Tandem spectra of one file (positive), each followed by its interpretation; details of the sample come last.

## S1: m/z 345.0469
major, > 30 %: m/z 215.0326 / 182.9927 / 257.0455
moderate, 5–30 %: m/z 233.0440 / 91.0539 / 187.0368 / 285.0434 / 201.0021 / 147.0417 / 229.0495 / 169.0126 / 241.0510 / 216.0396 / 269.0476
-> Reads as metal adduct ion. Estimated probability 0.52. RT = 510 s

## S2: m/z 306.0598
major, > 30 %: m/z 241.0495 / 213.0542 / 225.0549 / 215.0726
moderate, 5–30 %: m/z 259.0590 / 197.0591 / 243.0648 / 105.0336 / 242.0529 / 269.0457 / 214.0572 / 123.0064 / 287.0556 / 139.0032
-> Ion formula probably C14H12NO7+. RT = 588 s

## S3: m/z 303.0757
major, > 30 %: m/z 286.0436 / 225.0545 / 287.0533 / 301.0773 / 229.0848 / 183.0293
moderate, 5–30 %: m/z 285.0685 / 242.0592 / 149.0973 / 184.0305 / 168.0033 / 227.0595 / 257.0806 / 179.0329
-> Reads as metal adduct ion. Estimated probability 0.65. RT = 734 s

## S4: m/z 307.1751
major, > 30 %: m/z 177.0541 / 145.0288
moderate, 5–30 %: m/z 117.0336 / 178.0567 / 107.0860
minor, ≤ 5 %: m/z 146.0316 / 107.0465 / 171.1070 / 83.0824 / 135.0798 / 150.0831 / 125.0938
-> Likely Feruloyl agmatine, COc1cc(C=CC(=O)NCCCCNC(=N)N)ccc1O or a close isomer (C15H22N4O3, [M+H]+). Likely class: Cinnamic acids and derivatives. Estimated probability 0.74. RT = 739 s.
Annotated peaks: 107.0465 C2H7N2O3+; 107.0860 C8H11+; 117.0336 C8H5O+; 145.0288 C9H5O2+; 177.0541 C10H9O3+
Candidates for C15H22N4O3 [M+H]+, with the chance of each: Feruloyl agmatine, COc1cc(C=CC(=O)NCCCCNC(=N)N)ccc1O 0.50; COc1cc(C=CC(=O)NC(N)=NCCCCN)ccc1O 0.03; not listed 0.47

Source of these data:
Organism: Eremophila flaccida
Acquired on: micrOTOF-Q II
This injection: phylogenetic clade: h11; material: leaf extract; setting: eremean
Project: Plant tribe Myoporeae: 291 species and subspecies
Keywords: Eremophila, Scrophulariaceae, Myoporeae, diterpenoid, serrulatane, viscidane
